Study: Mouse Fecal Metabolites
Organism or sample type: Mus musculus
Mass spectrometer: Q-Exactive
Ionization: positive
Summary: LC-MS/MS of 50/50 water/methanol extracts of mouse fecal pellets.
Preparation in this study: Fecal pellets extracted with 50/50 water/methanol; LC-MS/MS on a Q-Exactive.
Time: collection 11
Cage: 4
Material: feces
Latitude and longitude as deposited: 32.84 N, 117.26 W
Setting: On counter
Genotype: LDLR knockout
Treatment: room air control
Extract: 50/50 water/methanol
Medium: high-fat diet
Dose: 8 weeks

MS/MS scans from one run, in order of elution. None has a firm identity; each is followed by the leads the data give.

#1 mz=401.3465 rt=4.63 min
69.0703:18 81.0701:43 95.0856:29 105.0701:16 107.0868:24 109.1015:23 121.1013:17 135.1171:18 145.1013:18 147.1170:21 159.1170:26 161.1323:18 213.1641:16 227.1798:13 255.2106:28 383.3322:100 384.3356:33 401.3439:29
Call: Low-mass fragments fit 161.1323 C12H17+, 159.1170 C12H15+, 147.1170 C11H15+, 145.1013 C11H13+, 135.1171 C10H15+, 121.1013 C9H13+, 109.1015 C8H13+, 105.0701 C8H9+, 95.0856 C7H11+, 81.0701 C6H9+, 69.0703 C5H9+.

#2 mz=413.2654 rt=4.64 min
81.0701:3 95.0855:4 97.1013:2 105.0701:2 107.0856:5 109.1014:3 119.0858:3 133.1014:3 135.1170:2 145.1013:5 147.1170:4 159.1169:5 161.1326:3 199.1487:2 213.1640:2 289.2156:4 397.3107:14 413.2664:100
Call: Composition C24H38NaO4+; not identified further. Likely class: Steroids and steroid derivatives. Confidence 0.97.
Fragment ions: 413.2664 precursor | 213.1640 C16H21+ | 199.1487 C15H19+ | 161.1326 C12H17+ | 159.1169 C12H15+ | 147.1170 C11H15+ | 145.1013 C11H13+ | 135.1170 C10H15+ | 133.1014 C10H13+ | 119.0858 C9H11+ | 109.1014 C8H13+ | 107.0856 C8H11+ | 105.0701 C8H9+ | 97.1013 C7H13+ | 95.0855 C7H11+ | 81.0701 C6H9+

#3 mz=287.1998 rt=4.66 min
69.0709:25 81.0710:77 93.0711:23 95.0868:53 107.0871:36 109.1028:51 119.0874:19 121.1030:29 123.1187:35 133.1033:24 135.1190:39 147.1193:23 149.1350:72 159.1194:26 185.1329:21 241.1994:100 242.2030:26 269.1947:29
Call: Low-mass fragments fit 69.0709 C5H9+.
